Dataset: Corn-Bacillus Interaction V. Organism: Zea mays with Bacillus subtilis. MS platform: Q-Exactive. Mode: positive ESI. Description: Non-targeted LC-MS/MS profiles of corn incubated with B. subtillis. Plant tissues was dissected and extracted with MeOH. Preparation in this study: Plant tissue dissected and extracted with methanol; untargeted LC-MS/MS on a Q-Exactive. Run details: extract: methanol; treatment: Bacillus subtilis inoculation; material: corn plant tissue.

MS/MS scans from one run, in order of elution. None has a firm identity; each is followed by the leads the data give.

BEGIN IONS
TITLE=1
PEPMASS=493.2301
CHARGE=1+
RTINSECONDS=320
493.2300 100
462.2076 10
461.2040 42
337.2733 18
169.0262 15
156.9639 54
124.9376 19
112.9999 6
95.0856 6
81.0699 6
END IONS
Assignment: Mass differences fit CH4O to 461.2040. By mass alone: 95.0856 C7H11+, 81.0699 C6H9+. Formula: undetermined. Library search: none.

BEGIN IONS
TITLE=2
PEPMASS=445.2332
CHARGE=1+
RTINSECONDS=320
445.2328 30 C20H39NaO7P+ (precursor)
335.2579 11
312.2611 7
311.2573 30
164.0706 31
134.9818 100 CH5NaO4P+
97.1012 10 C7H13+
95.0855 7 C7H11+
83.0857 14 C6H11+
81.0701 7 C6H9+
END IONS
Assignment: Likely formula C20H39O7P ([M+Na]+, ion C20H39NaO7P+).
Chance of each structure for C20H39O7P [M+Na]+: CCCCCCC=CCCCCCCCC(=O)OCC(O)COP(=O)(O)OC (in silico) 0.12; other 0.88

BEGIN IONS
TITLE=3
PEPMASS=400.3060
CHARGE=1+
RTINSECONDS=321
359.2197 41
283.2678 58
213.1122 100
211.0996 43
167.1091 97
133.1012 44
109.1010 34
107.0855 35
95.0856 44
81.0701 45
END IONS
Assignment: Tentative composition C22H42NO5+. This ion alone may not settle the call.

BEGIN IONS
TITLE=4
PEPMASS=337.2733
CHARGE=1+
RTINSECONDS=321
337.2735 100 C21H37O3+ (precursor)
133.1012 23 C10H13+
121.1012 17
109.1012 35 C8H13+
107.0855 18 C8H11+
97.1012 18 C7H13+
95.0856 65 C7H11+
93.0700 28 C7H9+
83.0857 26 C6H11+
81.0701 72 C6H9+
END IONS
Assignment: Tentatively the lipid MG 18:2 (C21H38O4, [M+H-H2O]+).

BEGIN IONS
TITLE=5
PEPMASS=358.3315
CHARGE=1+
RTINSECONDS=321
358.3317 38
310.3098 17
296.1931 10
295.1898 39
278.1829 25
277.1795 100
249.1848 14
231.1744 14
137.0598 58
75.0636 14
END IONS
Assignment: Tentative composition C21H44NO3+. This scan alone may not settle the call. Much of the strong signal is not assigned to this ion.

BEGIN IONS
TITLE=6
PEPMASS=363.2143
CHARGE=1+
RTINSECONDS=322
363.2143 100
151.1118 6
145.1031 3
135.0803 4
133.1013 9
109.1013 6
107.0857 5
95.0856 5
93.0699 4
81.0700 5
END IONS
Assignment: By mass alone: 151.1118 C10H15O+, 133.1013 C10H13+, 109.1013 C8H13+, 107.0857 C8H11+, 95.0856 C7H11+, 93.0699 C7H9+, 81.0700 C6H9+. Formula: undetermined. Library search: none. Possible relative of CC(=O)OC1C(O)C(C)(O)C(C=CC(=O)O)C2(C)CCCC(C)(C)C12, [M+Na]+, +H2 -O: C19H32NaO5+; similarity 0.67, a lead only.

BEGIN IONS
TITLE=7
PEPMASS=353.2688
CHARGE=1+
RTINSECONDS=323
262.2245 24
261.2210 100 C18H29O+ (loss of C3H8O3)
243.2106 34 C18H27+ (loss of C3H10O4)
135.1168 30 C10H15+
121.1012 33
109.1012 40 C8H13+
107.0855 26 C8H11+
95.0855 52 C7H11+
93.0699 26 C7H9+
81.0700 54 C6H9+
END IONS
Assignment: Tentatively the lipid MG 18:3 (C21H36O4, [M+H]+).

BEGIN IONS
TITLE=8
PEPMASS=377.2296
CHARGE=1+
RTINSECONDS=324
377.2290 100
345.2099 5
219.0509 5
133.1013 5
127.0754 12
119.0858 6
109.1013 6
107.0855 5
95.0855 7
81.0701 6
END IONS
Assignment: Tentative composition C20H34NaO5+.
